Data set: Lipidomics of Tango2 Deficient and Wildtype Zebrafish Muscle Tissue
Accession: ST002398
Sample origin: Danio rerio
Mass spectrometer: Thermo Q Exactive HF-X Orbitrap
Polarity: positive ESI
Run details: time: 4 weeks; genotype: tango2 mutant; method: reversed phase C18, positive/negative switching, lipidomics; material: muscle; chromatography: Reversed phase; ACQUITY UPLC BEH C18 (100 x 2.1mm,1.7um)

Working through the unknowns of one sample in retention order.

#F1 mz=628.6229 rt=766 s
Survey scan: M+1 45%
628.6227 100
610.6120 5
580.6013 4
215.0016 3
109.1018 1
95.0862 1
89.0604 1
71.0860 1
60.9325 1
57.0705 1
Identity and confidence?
Reads as inorganic or metal-containing ion. This scan alone may not settle the call. Estimated probability 0.78.

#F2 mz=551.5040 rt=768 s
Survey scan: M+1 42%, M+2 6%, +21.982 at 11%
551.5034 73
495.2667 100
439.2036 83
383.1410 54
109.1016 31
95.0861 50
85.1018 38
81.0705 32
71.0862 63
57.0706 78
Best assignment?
Ion formula C35H67O4+; adduct and structure open. Likely class: Glycerolipids. Estimated probability 0.98.
Peak formulas, by exact mass: 57.0706 C4H9+; 71.0862 C5H11+; 81.0705 C6H9+; 85.1018 C6H13+; 95.0861 C7H11+; 109.1016 C8H13+; 551.5034 precursor

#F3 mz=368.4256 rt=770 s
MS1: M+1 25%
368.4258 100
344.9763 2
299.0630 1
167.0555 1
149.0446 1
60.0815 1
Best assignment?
Reads as siloxane background ion. Estimated probability 0.95.

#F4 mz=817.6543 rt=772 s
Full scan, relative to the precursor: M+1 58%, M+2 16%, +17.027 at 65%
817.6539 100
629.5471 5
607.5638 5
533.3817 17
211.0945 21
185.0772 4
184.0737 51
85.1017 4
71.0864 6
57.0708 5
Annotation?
Fragments with one fitting formula: 85.1017 C6H13+, 71.0864 C5H11+, 57.0708 C4H9+.

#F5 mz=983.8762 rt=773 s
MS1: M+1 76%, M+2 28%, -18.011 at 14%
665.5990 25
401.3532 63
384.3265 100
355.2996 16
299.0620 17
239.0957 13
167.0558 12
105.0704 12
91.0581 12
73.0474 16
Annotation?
Fragments with one fitting formula: 105.0704 C8H9+.

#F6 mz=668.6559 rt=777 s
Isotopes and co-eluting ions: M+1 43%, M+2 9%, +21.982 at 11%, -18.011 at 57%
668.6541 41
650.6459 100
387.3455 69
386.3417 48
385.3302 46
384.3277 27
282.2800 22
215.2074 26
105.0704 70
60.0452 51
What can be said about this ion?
Likely formula C42H85NO4 ([M+H]+, ion C42H86NO4+). Estimated probability 0.98.
Peak formulas, by exact mass: 60.0452 C2H6NO+; 105.0704 C8H9+; 282.2800 C18H36NO+; 650.6459 C42H84NO3+ loss of H2O; 668.6541 precursor

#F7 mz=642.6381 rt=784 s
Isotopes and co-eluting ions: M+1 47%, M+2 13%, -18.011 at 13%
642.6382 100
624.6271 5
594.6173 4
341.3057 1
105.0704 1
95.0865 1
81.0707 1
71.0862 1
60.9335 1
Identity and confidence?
Fragments with one fitting formula: 105.0704 C8H9+, 95.0865 C7H11+, 81.0707 C6H9+, 71.0862 C5H11+.

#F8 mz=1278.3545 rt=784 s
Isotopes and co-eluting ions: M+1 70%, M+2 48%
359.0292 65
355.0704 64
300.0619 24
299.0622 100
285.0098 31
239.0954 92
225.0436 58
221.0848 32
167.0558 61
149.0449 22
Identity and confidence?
Not annotated.

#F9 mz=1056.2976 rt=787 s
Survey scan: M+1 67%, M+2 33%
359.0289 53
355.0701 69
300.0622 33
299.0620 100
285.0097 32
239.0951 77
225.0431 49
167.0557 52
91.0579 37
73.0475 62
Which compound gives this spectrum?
Unassigned.

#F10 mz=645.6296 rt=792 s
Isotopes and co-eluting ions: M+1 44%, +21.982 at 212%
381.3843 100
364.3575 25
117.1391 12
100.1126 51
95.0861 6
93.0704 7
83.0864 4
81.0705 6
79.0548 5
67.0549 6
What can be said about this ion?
Tentatively N-[6-[[(Z)-octadec-9-enoyl]amino]hexyl]octadec-9-enamide, CCCCCCCCC=CCCCCCCCC(=O)NCCCCCCNC(=O)CCCCCCCC=CCCCCCCCC or a related isomer (C42H80N2O2, [M+H]+). Estimated probability 0.53.
Structure candidates for C42H80N2O2 [M+H]+, most likely first: N-[6-[[(Z)-octadec-9-enoyl]amino]hexyl]octadec-9-enamide, CCCCCCCCC=CCCCCCCCC(=O)NCCCCCCNC(=O)CCCCCCCC=CCCCCCCCC: 0.43; other: 0.57
Peak formulas, by exact mass: 67.0549 C5H7+; 79.0548 C6H7+; 81.0705 C6H9+; 83.0864 C6H11+; 93.0704 C7H9+; 95.0861 C7H11+; 100.1126 C6H14N+; 117.1391 C6H17N2+; 364.3575 C24H46NO+; 381.3843 C24H49N2O+

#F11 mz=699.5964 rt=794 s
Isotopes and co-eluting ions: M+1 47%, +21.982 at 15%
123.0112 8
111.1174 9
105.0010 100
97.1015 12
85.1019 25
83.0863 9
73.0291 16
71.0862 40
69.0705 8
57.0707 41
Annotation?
Likely formula C42H82O5S ([M+H]+, ion C42H83O5S+). Estimated probability 0.71.
Structure candidates for C42H82O5S [M+H]+, most likely first: octadecyl 3-(3-octadecoxy-3-oxopropyl)sulfinylpropanoate, CCCCCCCCCCCCCCCCCCOC(=O)CCS(=O)CCC(=O)OCCCCCCCCCCCCCCCCCC: 0.26; other: 0.74
Peak formulas, by exact mass: 57.0707 C4H9+; 69.0705 C5H9+; 71.0862 C5H11+; 73.0291 C3H5O2+; 83.0863 C6H11+; 85.1019 C6H13+; 97.1015 C7H13+; 105.0010 C3H5O2S+; 111.1174 C8H15+; 123.0112 C3H7O3S+

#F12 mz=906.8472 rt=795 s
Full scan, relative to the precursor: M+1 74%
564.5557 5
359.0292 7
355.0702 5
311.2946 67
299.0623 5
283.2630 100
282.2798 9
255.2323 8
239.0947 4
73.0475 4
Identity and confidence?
Tentative composition C57H112NO6+.

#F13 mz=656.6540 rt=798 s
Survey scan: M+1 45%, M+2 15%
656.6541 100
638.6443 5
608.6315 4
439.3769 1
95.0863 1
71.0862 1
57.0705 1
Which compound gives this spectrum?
Precursor loses H2O to 638.6443. Fragments with one fitting formula: 95.0863 C7H11+, 71.0862 C5H11+, 57.0705 C4H9+.

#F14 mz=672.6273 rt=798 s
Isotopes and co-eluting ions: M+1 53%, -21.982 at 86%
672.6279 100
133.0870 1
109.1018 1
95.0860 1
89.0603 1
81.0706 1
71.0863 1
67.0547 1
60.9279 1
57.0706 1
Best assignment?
Ion formula C42H83NNaO3+; adduct and structure open. Likely class: Sphingolipids. Another ion of the same compound would help confirm this. Estimated probability 0.98.
Peak formulas, by exact mass: 57.0706 C4H9+; 67.0547 C5H7+; 71.0863 C5H11+; 81.0706 C6H9+; 95.0860 C7H11+; 109.1018 C8H13+; 672.6279 precursor

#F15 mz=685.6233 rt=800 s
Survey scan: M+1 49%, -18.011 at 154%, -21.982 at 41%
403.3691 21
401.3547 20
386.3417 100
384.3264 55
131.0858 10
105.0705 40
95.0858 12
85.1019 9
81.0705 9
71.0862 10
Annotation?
Tentative composition C44H81N2O3+. Estimated probability 0.67.
Peak formulas, by exact mass: 71.0862 C5H11+; 81.0705 C6H9+; 85.1019 C6H13+; 95.0858 C7H11+; 105.0705 C8H9+; 131.0858 C10H11+; 384.3264 C26H42NO+; 401.3547 C26H45N2O+; 403.3691 C26H47N2O+
